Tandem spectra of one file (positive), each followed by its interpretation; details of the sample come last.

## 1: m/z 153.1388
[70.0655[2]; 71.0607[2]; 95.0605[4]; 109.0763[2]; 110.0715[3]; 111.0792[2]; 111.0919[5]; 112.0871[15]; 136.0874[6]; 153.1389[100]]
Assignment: Ion formula C9H17N2+; adduct and structure open. This scan alone may not settle the call. RT 9.5 min.

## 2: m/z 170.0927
[59.0609[56] C2H7N2+ (loss of C5H5NO2); 83.0605[58] C4H7N2+ (loss of C3H5NO2); 89.0711[14] C3H9N2O+ (loss of C4H3NO); 97.0762[15] C5H9N2+ (loss of C2H3NO2); 98.0714[16] C4H8N3+ (loss of C3H4O2); 99.0918[16] C5H11N2+ (loss of C2HNO2); 100.0870[18] C4H10N3+ (loss of C3H2O2); 111.0919[45] C6H11N2+ (loss of CHNO2); 124.0873[100] C6H10N3+ (loss of CH2O2); 152.1185[20]]
Assignment: C7H12N3O2+; most likely C7H11N3O2 as [M+H]+. No structure assigned. (p = 0.79). RT 9.5 min.
Ranked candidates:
  1-Methyl-L-histidine, Cn1cnc(CC(N)C(=O)O)c1 as [M+H]+: 6%
  3-methylhistidine, C[n+]1c[nH]cc1CC(N)C(=O)O as [M+H]+: 6%
  2-(1H-imidazol-5-ylmethylamino)propanoic acid, CC(NCc1cnc[nH]1)C(=O)O as [M+H]+: 4%
  not listed: 84%

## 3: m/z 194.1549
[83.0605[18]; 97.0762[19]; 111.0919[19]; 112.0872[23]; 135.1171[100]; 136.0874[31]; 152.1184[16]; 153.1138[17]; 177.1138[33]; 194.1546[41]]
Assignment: Ion formula probably C12H20NO+. This scan alone may not settle the call. RT 9.6 min.

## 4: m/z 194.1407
[83.0605[18] C4H7N2+ (loss of C5H9N3); 93.0701[18]; 110.0715[15] C5H8N3+ (loss of C4H8N2); 111.0919[23] C6H11N2+ (loss of C3H5N3); 112.0872[18] C5H10N3+ (loss of C4H6N2); 135.1172[100]; 136.0874[28] C7H10N3+ (loss of C2H6N2); 149.0826[16] C7H9N4+ (loss of C2H7N); 177.1138[26]; 194.1409[27] C9H16N5+ (precursor)]
Assignment: Ion formula probably C9H16N5+. This ion alone may not settle the call. (p = 0.87). RT 9.6 min.

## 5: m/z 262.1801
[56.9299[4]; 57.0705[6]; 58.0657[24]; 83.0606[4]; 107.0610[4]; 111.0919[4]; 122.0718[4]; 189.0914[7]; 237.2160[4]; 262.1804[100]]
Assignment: C16H24NO2+; most likely C16H23NO2 as [M+H]+. No structure assigned. RT 9.6 min.

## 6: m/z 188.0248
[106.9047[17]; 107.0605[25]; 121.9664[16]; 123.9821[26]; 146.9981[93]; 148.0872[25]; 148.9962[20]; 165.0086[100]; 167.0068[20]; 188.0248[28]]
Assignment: Reads as iron adduct ion (FeC5H12N2O2+). (p = 0.65). RT 9.6 min.

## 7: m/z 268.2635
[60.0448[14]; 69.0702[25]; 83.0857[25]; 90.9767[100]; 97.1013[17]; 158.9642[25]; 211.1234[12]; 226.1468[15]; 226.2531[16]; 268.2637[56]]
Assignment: Ion formula probably C17H34NO+. Much of the strong signal is not assigned to this ion. RT 9.6 min.

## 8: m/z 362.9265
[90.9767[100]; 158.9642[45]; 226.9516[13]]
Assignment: Reads as salt cluster ion (C5H5O10Na6+). (p = 0.94). RT 9.6 min.

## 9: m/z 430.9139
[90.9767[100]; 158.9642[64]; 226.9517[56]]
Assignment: Reads as salt cluster ion (C6H6O12Na7+). (p = 0.84). RT 9.6 min.

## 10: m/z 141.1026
[58.0656[16] C3H8N+ (loss of C4H5NO); 59.0609[10] C2H7N2+ (loss of C5H6O); 60.0449[10] C2H6NO+ (loss of C5H7N); 82.0653[34] C5H8N+ (loss of C2H5NO); 83.0857[15] C6H11+ (loss of CH2N2O); 99.0918[100] C5H11N2+ (loss of C2H2O); 100.0758[9] C5H10NO+ (loss of C2H3N); 100.0951[7]; 100.1122[33]; 141.1027[25] C7H13N2O+ (precursor)]
Assignment: C7H13N2O+; most likely C7H12N2O as [M+H]+. No structure assigned. (p = 0.83). RT 9.6 min.

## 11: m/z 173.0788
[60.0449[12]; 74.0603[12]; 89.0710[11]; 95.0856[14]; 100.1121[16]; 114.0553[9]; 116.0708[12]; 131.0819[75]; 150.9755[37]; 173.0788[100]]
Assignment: Ion formula probably C6H14NaO4+. The call may need more than this one scan. Much of the strong signal is not assigned to this ion. RT 9.6 min.

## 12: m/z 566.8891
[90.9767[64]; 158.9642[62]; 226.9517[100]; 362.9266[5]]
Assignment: Reads as inorganic or metal-containing ion. (p = 0.80). RT 9.7 min.

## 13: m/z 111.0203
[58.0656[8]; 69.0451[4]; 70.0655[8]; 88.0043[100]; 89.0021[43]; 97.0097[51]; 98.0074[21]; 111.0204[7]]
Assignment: Formula: undetermined. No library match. RT 9.7 min.

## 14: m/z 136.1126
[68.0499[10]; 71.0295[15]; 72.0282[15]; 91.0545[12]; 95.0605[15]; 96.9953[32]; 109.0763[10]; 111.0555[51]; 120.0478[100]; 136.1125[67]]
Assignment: Ion formula C9H14N+; adduct and structure open. This scan alone may not settle the call. Much of the strong signal is not assigned to this ion. RT 9.7 min.

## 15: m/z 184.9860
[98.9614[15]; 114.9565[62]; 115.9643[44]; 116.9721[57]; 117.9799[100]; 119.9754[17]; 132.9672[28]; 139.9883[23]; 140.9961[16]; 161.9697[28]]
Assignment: Reads as inorganic or metal-containing ion. (p = 0.80). RT 9.7 min.

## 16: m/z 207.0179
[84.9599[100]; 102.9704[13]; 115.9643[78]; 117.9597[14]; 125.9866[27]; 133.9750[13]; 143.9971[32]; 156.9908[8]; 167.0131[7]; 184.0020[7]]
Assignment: Reads as inorganic or metal-containing ion. (p = 0.80). RT 9.7 min.

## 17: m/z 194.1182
[58.0656[17] C3H8N+ (loss of C8H8O2); 89.0599[30]; 126.9723[17]; 130.0172[24]; 131.9513[15]; 135.0444[43] C8H7O2+ (loss of C3H9N); 135.1172[54] C10H15+ (loss of CHNO2); 149.9617[20]; 172.9779[23]; 194.1182[100] C11H16NO2+ (precursor)]
Assignment: Ion formula probably C11H16NO2+. This scan alone may not settle the call. (p = 0.78). RT 9.7 min.
Ranked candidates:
  (3-carboxyphenyl)methyl-trimethylazanium, C[N+](C)(C)Cc1cccc(C(=O)O)c1 as [M]+: 24%
  (4-carboxyphenyl)methyl-trimethylazanium, C[N+](C)(C)Cc1ccc(C(=O)O)cc1 as [M]+: 13%
  1,3-Benzodioxolylbutanamine, CCC(N)Cc1ccc2c(c1)OCO2 as [M+H]+: 5%
  not listed: 58%

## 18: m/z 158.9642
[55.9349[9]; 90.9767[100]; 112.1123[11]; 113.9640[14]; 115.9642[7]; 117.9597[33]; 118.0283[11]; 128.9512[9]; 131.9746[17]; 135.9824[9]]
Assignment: Reads as inorganic or metal-containing ion. (p = 0.80). RT 9.7 min.

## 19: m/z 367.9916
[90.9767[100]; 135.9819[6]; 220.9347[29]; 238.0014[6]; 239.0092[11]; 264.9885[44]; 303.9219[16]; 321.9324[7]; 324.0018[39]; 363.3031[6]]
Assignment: Reads as metal adduct ion. This scan alone may not settle the call. (p = 0.77). RT 9.7 min.

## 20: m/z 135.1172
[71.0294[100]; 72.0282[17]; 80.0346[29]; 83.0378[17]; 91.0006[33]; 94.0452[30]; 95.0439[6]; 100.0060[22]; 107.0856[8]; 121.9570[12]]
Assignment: Ion formula probably C10H15+. May be an in-source fragment. Much of the strong signal is not assigned to this ion. RT 9.7 min.

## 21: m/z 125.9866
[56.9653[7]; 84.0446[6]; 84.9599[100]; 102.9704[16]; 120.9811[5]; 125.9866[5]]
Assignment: Reads as calcium adduct ion (CaC3H4NO2+). (p = 0.65). RT 9.7 min.

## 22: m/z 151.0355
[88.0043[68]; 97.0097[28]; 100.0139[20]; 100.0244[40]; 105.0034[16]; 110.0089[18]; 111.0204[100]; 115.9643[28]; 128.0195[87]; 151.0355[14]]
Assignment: Reads as magnesium adduct ion (MgC5H7N2O2+). This scan alone may not settle the call. (p = 0.77). RT 9.7 min.

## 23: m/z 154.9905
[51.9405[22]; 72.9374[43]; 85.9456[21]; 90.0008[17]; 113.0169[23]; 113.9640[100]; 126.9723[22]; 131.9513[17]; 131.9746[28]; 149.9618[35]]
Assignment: Reads as inorganic or metal-containing ion. (p = 0.80). RT 9.7 min.

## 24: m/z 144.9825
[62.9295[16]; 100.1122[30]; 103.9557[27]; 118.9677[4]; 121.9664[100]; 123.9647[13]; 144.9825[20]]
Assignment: Reads as inorganic or metal-containing ion. (p = 0.80). RT 9.7 min.

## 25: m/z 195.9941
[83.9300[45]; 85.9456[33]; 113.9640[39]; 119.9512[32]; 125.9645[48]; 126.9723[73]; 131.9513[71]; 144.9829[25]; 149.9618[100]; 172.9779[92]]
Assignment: Reads as inorganic or metal-containing ion. (p = 0.80). RT 9.7 min.

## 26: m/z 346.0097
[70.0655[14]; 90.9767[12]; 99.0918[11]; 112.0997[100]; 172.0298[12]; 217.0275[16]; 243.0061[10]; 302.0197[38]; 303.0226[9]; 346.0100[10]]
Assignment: Reads as iron adduct ion (FeC10H14N2O8+). This scan alone may not settle the call. (p = 0.70). RT 9.7 min.

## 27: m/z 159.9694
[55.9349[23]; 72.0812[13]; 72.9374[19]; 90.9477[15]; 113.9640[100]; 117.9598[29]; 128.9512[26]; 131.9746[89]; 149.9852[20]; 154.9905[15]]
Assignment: Reads as inorganic or metal-containing ion. (p = 0.80). RT 9.7 min.

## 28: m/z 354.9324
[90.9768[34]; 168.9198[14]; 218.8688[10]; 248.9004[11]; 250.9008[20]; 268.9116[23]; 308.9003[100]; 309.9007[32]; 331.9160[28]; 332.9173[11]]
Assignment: Reads as inorganic or metal-containing ion. (p = 0.80). RT 9.7 min.

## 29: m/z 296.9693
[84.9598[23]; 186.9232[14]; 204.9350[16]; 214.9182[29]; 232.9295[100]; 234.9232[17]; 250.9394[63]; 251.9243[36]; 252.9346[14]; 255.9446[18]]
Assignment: Reads as inorganic or metal-containing ion. (p = 0.80). RT 9.7 min.

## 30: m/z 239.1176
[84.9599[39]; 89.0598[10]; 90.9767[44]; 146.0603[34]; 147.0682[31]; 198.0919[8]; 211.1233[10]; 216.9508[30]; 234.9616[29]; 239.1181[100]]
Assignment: Ion formula probably C15H15N2O+. The call may need more than this one scan. RT 9.7 min.

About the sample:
MS platform: Q Exactive
Run details: run type: blank
Dataset: Nicotine Feeding Response Metabolomics
